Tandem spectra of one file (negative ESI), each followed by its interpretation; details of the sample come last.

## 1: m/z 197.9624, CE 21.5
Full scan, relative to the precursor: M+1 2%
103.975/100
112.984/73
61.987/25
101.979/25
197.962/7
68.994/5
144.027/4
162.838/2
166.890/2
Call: Reads as inorganic or metal-containing ion. RT = 29.1 min

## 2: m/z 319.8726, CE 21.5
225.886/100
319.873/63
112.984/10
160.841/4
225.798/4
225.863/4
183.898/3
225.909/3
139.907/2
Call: Reads as inorganic or metal-containing ion. RT = 29.1 min

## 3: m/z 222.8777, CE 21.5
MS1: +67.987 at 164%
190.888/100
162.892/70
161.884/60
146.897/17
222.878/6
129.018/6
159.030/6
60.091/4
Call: Reads as inorganic or metal-containing ion. RT = 29.1 min

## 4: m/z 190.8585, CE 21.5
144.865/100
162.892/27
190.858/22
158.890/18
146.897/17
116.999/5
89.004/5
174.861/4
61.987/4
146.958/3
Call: Reads as inorganic or metal-containing ion. The spectrum may be mixed. RT = 29.1 min

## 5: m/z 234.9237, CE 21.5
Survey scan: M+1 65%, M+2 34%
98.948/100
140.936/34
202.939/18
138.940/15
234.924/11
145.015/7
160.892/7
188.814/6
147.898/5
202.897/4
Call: Reads as inorganic or metal-containing ion. RT = 29.1 min

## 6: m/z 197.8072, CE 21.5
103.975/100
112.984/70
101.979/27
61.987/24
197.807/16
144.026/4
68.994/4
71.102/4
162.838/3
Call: Reads as inorganic or metal-containing ion. The spectrum may be mixed. RT = 29.1 min

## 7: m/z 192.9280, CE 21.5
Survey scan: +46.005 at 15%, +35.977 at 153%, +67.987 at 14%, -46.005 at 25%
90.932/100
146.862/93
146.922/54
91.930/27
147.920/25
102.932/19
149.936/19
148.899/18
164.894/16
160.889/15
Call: Reads as inorganic or metal-containing ion. RT = 29.1 min

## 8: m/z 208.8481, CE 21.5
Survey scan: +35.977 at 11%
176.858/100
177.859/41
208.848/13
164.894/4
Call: Reads as inorganic or metal-containing ion. RT = 29.1 min

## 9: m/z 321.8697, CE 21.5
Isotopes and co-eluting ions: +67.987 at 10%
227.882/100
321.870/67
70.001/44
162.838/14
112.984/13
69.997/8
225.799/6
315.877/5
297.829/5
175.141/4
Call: Reads as inorganic or metal-containing ion. RT = 29.1 min

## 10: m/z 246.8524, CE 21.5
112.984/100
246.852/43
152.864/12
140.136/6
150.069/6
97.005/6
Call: Reads as inorganic or metal-containing ion. This scan alone may not settle the call. RT = 29.2 min

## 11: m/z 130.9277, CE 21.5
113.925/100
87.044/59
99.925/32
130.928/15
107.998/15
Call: Reads as inorganic or metal-containing ion. The spectrum may be mixed. RT = 29.2 min

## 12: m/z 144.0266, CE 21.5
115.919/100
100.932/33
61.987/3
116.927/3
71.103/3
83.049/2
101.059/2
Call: Reads as inorganic or metal-containing ion. RT = 29.2 min

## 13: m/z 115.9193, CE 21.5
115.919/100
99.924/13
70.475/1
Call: Reads as inorganic or metal-containing ion. This scan alone may not settle the call. RT = 29.2 min

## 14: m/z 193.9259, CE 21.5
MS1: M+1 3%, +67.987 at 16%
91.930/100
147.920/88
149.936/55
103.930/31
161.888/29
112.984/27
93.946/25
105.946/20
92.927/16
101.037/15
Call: Reads as inorganic or metal-containing ion. RT = 29.2 min

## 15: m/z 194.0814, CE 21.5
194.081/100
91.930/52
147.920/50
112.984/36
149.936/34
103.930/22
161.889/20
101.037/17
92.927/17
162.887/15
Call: Reads as inorganic or metal-containing ion. The spectrum may be mixed. RT = 29.2 min

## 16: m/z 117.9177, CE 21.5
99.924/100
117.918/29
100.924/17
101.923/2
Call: Reads as inorganic or metal-containing ion. This scan alone may not settle the call. The spectrum may be mixed. RT = 29.2 min

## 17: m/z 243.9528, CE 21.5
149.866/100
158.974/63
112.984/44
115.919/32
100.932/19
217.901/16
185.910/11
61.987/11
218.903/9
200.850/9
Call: Reads as inorganic or metal-containing ion. The spectrum may be mixed. RT = 29.2 min

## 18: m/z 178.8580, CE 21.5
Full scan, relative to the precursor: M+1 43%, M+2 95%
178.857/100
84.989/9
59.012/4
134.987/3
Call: Reads as inorganic or metal-containing ion. This scan alone may not settle the call. RT = 29.2 min

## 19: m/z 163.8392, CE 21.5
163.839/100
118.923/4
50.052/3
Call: Reads as inorganic or metal-containing ion. This scan alone may not settle the call. RT = 29.2 min

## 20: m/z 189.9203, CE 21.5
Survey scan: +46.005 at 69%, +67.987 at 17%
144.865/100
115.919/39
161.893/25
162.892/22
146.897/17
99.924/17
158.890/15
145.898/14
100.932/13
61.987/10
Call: Reads as inorganic or metal-containing ion. RT = 29.2 min

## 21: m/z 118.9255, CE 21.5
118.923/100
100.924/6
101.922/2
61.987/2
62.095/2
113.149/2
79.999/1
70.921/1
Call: Reads as inorganic or metal-containing ion. The spectrum may be mixed. RT = 29.2 min

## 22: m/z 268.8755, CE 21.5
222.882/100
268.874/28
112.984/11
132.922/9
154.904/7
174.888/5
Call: Reads as inorganic or metal-containing ion. RT = 29.2 min

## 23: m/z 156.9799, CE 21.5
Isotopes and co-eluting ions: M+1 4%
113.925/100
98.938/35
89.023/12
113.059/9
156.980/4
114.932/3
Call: Reads as inorganic or metal-containing ion. RT = 29.2 min

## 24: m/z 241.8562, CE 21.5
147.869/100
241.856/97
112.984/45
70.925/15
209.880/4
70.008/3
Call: Reads as inorganic or metal-containing ion. RT = 29.2 min

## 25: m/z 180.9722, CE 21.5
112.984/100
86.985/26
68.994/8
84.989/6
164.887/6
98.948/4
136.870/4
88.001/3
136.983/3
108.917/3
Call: Reads as inorganic or metal-containing ion. The spectrum may be mixed. RT = 29.2 min

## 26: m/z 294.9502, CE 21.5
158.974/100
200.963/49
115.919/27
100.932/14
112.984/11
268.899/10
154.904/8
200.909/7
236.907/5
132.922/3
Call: Reads as inorganic or metal-containing ion. RT = 29.2 min

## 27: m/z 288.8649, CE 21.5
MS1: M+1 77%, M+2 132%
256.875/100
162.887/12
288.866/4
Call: Reads as inorganic or metal-containing ion. This scan alone may not settle the call. RT = 29.3 min

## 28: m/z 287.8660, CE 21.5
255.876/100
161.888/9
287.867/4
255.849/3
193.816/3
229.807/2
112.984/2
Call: Reads as inorganic or metal-containing ion. This scan alone may not settle the call. RT = 29.3 min

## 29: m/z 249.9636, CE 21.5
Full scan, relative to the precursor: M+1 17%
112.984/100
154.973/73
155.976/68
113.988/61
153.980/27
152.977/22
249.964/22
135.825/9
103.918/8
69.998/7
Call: Reads as inorganic or metal-containing ion. RT = 29.3 min

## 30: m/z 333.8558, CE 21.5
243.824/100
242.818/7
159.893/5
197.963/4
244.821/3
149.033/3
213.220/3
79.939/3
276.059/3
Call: Reads as inorganic or metal-containing ion. This scan alone may not settle the call. RT = 29.3 min

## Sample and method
Species: Solanum lycopersicum
Mass spectrometer: Thermo Q Exactive Plus Orbitrap
Method: C30 reversed phase, negative mode
Treatment: control (no waterlogging)
Extract: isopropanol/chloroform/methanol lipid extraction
Strain: Moneymaker
Material: roots
Run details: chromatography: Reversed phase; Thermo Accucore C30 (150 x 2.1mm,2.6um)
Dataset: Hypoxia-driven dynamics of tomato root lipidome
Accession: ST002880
